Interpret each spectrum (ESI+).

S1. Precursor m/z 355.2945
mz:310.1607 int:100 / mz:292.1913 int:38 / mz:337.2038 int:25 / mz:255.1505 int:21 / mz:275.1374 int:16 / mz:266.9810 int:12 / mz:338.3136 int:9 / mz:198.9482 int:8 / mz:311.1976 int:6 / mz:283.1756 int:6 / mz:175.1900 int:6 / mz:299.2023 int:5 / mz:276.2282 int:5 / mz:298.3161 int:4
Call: Likely siloxane background ion. A better scan would help confirm this. RT 7.8 min.

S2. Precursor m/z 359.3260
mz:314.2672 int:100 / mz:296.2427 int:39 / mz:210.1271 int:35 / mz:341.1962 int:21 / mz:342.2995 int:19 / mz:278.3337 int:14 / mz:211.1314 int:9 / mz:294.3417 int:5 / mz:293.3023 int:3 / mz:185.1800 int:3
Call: Ion formula probably C20H43N2O3+. RT 7.9 min.
Peak assignments: 342.2995 = C20H40NO3+ loss of NH3; 314.2672 = C18H36NO3+ loss of C2H7N
Ranked candidates for C20H39NO3 [M+NH4]+: N-octadecanoyl-glycine, CCCCCCCCCCCCCCCCCC(=O)NCC(=O)O: 0.30; none of these: 0.70

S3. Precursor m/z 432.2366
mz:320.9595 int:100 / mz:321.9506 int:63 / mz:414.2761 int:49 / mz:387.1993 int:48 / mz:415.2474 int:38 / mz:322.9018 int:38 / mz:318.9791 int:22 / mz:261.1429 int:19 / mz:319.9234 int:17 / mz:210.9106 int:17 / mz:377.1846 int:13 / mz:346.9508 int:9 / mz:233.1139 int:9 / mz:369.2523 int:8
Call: Ion formula probably C24H34NO6+. A better scan would help confirm this. Some main peaks are unassigned, so the spectrum may be mixed. RT 8.3 min.

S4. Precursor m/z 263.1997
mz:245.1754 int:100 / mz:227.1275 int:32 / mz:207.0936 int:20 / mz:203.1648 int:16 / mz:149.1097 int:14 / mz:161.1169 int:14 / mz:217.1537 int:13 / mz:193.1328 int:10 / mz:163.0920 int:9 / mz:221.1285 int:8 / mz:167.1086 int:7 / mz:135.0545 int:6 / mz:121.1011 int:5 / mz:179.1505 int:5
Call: Composition C17H27O2+; not identified further. A better scan would help confirm this. Some main peaks are unassigned, so the spectrum may be mixed. RT 8.4 min.

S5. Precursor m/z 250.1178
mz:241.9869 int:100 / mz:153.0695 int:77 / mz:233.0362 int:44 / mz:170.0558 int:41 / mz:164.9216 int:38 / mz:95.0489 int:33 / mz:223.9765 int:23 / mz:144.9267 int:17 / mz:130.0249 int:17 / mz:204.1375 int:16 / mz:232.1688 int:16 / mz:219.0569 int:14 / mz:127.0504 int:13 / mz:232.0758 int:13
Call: Fragments with one fitting formula: 170.0558 C6H8N3O3+, 127.0504 C5H7N2O2+, 95.0489 C6H7O+. Formula: undetermined. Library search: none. RT 8.5 min.

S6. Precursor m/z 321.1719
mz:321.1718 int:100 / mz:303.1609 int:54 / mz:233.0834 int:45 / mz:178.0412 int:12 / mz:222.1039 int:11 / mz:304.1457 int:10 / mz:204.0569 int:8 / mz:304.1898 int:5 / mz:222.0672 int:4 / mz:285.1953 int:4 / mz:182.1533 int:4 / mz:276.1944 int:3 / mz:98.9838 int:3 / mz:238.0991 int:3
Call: Likely formula C18H25ClN2O ([M+H]+, ion C18H26ClN2O+). RT 8.5 min.
Peak assignments: 321.1718 = C18H26ClN2O+ precursor; 304.1457 = C18H23ClNO+ loss of NH3; 303.1609 = C18H24ClN2+ loss of H2O; 285.1953 = C18H25N2O+ loss of HCl; 238.0991 = C13H17ClNO+ loss of C5H9N; 233.0834 = C13H14ClN2+ loss of C5H12O; 222.1039 = C13H17ClN+ loss of C5H9NO; 222.0672 = C12H13ClNO+ loss of C6H13N; 204.0569 = C12H11ClN+; 182.1533 = C11H20NO+; 178.0412 = C10H9ClN+

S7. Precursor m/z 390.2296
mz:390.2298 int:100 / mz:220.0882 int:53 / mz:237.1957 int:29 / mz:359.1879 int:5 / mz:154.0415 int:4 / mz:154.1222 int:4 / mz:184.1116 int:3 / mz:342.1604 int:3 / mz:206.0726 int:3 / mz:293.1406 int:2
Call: Fragments with one fitting formula: 154.1222 C9H16NO+. Formula candidates: C22H33ClN3O+ (score 0.27, explains 90%). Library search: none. RT 8.8 min.

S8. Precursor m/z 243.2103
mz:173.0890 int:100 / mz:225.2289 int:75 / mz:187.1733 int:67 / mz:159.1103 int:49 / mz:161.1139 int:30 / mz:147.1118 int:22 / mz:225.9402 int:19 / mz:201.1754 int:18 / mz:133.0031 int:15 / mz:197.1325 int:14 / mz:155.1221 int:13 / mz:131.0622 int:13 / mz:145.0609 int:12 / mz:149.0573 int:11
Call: Ion formula probably C18H27+. A better scan would help confirm this. Some main peaks are unassigned, so the spectrum may be mixed. RT 9.5 min.

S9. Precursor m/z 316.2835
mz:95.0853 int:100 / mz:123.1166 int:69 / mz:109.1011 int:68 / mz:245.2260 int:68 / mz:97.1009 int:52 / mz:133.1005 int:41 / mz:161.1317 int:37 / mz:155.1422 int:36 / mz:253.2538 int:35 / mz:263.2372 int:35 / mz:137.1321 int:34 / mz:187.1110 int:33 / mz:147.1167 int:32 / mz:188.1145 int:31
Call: Likely formula C18H34O3 ([M+NH4]+, ion C18H38NO3+). RT 10.0 min.
Peak assignments: 263.2372 = C18H31O+ loss of 2 H2O + NH3; 245.2260 = C18H29+ loss of H9NO3; 161.1317 = C12H17+; 155.1422 = C10H19O+; 147.1167 = C11H15+; 137.1321 = C10H17+; 133.1005 = C10H13+; 123.1166 = C9H15+; 109.1011 = C8H13+; 97.1009 = C7H13+; 95.0853 = C7H11+
Ranked candidates for C18H34O3 [M+NH4]+: FA 18:1+1O, CCCCCCCCC1OC1CCCCCCCC(=O)O: 0.18; 10-Oxooctadecanoic acid, CCCCCCCCC(=O)CCCCCCCCC(=O)O: 0.08; 9-Oxooctadecanoic acid, CCCCCCCCCC(=O)CCCCCCCC(=O)O: 0.07; none of these: 0.67

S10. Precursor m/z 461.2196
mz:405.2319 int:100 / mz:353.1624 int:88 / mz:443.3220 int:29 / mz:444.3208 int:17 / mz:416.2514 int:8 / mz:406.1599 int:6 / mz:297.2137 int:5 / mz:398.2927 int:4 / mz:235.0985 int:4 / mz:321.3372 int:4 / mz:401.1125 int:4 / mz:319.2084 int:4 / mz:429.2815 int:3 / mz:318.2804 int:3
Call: Formula candidates: C23H33N4O4S+ (score 0.08, explains 47%). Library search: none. RT 11.0 min.

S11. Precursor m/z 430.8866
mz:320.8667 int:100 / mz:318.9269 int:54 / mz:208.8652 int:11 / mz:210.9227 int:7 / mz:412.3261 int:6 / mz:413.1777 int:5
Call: Likely inorganic or metal-containing ion. A better scan would help confirm this. RT 11.3 min.

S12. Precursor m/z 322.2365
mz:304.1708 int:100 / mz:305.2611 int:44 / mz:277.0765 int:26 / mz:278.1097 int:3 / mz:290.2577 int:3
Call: Composition C19H32NO3+; not identified further. A better scan would help confirm this. Some main peaks are unassigned, so the spectrum may be mixed. RT 11.7 min.

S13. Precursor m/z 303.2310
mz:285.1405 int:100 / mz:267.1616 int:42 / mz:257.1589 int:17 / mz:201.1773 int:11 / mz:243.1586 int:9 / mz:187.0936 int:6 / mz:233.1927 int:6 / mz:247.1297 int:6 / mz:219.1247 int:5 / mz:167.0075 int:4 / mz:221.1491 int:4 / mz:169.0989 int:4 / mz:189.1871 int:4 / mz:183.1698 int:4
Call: Composition C20H31O2+; not identified further. A better scan would help confirm this. Some main peaks are unassigned, so the spectrum may be mixed. RT 11.9 min.

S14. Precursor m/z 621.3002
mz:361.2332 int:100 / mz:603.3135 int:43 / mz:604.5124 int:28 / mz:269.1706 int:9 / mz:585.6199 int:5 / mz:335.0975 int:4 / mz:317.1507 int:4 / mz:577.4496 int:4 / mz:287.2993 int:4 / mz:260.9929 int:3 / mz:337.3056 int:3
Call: Ion formula probably C29H50O12P+. A better scan would help confirm this. RT 12.0 min.

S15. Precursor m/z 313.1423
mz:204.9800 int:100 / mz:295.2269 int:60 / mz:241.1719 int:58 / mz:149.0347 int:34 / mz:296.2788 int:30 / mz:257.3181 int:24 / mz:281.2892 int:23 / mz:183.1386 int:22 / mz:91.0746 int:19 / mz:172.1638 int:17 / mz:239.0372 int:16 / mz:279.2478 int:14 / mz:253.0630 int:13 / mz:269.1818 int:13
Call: Ion formula probably C19H21O4+. A better scan would help confirm this. Some main peaks are unassigned, so the spectrum may be mixed. RT 12.5 min.

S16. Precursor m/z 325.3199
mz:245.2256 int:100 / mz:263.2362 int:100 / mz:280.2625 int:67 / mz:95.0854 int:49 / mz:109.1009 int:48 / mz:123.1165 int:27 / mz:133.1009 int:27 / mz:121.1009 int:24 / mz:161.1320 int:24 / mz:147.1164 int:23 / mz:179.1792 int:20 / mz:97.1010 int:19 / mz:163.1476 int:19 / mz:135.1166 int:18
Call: Precursor loses C2H7N to 280.2625. Fragments with one fitting formula: 123.1165 C9H15+, 121.1009 C9H13+, 109.1009 C8H13+, 97.1010 C7H13+, 95.0854 C7H11+. Formula candidates: C20H41N2O+ (score 0.35, explains 82%). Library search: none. RT 12.7 min.

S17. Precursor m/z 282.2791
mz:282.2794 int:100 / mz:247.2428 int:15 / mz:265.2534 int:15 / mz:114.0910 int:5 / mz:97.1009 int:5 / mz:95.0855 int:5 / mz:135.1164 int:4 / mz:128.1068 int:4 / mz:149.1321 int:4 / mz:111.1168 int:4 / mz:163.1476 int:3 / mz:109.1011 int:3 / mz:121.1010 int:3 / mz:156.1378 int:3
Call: Composition C18H36NO+; not identified further. Likely class: Fatty Acyls. RT 12.8 min.
Peak assignments: 282.2794 = C18H36NO+ precursor; 156.1378 = C9H18NO+; 149.1321 = C11H17+; 135.1164 = C10H15+; 128.1068 = C7H14NO+; 121.1010 = C9H13+; 114.0910 = C6H12NO+; 111.1168 = C8H15+; 109.1011 = C8H13+; 97.1009 = C7H13+; 95.0855 = C7H11+

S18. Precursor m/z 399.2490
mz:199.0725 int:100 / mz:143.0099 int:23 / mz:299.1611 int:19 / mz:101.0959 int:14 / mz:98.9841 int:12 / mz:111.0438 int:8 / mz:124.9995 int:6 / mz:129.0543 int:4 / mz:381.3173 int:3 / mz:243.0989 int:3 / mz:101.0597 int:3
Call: [M+H]+ of C18H39O7P; best candidate, uncertain: Tri(butoxyethyl)phosphate, CCCCOCCOP(=O)(OCCOCCCC)OCCOCCCC. RT 12.9 min.
Peak assignments: 299.1611 = C12H28O6P+; 199.0725 = C6H16O5P+; 143.0099 = C2H8O5P+; 124.9995 = C2H6O4P+; 111.0438 = C6H7O2+; 101.0959 = C6H13O+; 98.9841 = H4O4P+
Ranked candidates for C18H39O7P [M+H]+: Tri(butoxyethyl)phosphate, CCCCOCCOP(=O)(OCCOCCCC)OCCOCCCC: 0.56; none of these: 0.44

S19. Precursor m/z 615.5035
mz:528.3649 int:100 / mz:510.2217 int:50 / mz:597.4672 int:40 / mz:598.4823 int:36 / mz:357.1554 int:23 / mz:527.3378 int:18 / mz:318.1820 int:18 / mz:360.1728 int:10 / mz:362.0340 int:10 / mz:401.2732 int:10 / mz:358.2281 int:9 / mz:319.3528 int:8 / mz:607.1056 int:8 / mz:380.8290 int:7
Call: Ion formula probably C36H68N2NaO4+. Another ion of the same compound would help confirm this. Some main peaks are unassigned, so the spectrum may be mixed. RT 13.1 min.

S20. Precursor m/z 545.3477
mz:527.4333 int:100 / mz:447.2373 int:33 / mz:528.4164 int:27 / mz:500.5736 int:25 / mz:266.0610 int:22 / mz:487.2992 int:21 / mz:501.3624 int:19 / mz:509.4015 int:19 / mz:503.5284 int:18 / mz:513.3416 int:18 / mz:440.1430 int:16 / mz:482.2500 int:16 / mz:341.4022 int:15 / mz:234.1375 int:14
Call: Ion formula probably C31H50N2O4P+. Another ion of the same compound would help confirm this. RT 13.2 min.

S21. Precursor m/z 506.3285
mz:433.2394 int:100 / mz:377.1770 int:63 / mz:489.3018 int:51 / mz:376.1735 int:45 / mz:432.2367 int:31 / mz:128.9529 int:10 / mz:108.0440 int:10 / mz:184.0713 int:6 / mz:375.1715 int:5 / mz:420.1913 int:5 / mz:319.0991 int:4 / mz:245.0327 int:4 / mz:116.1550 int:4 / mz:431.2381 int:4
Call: Ion formula probably C29H47NO4P+. What was isolated is the M+2 isotope of that ion. RT 13.4 min.

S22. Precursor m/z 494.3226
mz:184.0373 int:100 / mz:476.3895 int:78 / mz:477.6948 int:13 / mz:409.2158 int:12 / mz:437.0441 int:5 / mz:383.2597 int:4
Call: A weak lead: LPC 16:1, C24H48NO7P, [M+H]+. RT 13.6 min.

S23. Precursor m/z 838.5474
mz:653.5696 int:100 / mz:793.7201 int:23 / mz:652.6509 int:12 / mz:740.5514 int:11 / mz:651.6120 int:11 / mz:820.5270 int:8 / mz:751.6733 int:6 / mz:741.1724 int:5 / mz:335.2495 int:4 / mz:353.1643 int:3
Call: Ion formula probably C46H79NO10P+. What was isolated is the M+2 isotope of that ion. RT 14.2 min.

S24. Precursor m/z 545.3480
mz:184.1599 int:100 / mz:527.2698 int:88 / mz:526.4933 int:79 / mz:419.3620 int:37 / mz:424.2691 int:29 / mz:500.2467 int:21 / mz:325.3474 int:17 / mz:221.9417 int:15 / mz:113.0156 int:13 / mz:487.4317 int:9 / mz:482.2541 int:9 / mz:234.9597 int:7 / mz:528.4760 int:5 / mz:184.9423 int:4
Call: Ion formula probably C31H50N2O4P+. Another ion of the same compound would help confirm this. Some main peaks are unassigned, so the spectrum may be mixed. RT 14.3 min.

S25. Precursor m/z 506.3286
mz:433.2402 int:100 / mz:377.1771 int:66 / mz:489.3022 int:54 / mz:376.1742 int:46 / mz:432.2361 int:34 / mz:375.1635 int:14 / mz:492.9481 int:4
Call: Precursor loses NH3 to 489.3022. Formula: undetermined. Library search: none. RT 14.4 min.

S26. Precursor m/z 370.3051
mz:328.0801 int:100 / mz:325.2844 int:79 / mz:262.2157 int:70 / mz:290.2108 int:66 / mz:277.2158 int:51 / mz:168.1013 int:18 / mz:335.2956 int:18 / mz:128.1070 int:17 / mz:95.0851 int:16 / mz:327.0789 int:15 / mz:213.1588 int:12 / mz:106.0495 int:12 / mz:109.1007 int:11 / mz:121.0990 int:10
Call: Precursor loses CH3NO to 325.2844. Fragments with one fitting formula: 128.1070 C7H14NO+, 109.1007 C8H13+, 106.0495 C3H8NO3+, 95.0851 C7H11+. Formula: undetermined. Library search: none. RT 15.0 min.

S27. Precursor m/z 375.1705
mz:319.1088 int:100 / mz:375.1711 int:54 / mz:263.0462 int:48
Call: Ion formula probably C21H28O4P+. May be an in-source fragment. RT 15.4 min.
Peak assignments: 375.1711 = C21H28O4P+ precursor; 319.1088 = C17H20O4P+ loss of C4H8; 263.0462 = C13H12O4P+

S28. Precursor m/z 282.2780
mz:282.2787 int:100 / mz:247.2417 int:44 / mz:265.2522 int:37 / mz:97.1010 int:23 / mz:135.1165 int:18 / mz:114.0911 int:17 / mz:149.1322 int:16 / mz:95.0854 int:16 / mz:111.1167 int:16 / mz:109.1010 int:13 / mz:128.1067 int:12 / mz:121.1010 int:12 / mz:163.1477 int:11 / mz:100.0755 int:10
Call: A weak lead: FA 18:1 amide, C18H35NO, [M+H]+. RT 15.6 min.
Peak assignments: 282.2787 = C18H36NO+ precursor; 265.2522 = C18H33O+ loss of NH3; 247.2417 = C18H31+ loss of H2O + NH3; 149.1322 = C11H17+; 135.1165 = C10H15+; 128.1067 = C7H14NO+; 121.1010 = C9H13+; 114.0911 = C6H12NO+; 111.1167 = C8H15+; 109.1010 = C8H13+; 100.0755 = C5H10NO+; 97.1010 = C7H13+; 95.0854 = C7H11+

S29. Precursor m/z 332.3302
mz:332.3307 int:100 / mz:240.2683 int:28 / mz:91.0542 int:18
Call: Tentatively Benzyl-dimethyl-tetradecylammonium, CCCCCCCCCCCCCC[N+](C)(C)Cc1ccccc1 or a related isomer (C23H42N, [M]+). Likely class: Benzene and substituted derivatives. RT 15.7 min.
Peak assignments: 332.3307 = C23H42N+ precursor; 240.2683 = C16H34N+ loss of C7H8; 91.0542 = C7H7+
Ranked candidates for C23H42N [M]+: Benzyl-dimethyl-tetradecylammonium, CCCCCCCCCCCCCC[N+](C)(C)Cc1ccccc1: 0.65; none of these: 0.35

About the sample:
Sample origin: Mus musculus
MS platform: LTQ Orbitrap Velos
Sample: method: LC-MS/MS lipidomics, positive mode, C18 150 mm; extract: MPLEx chloroform/methanol, lipid phase; strain: C57BL/6J; treatment: West Nile virus E218A mutant; material: brain cortex; time: 4 days
Title: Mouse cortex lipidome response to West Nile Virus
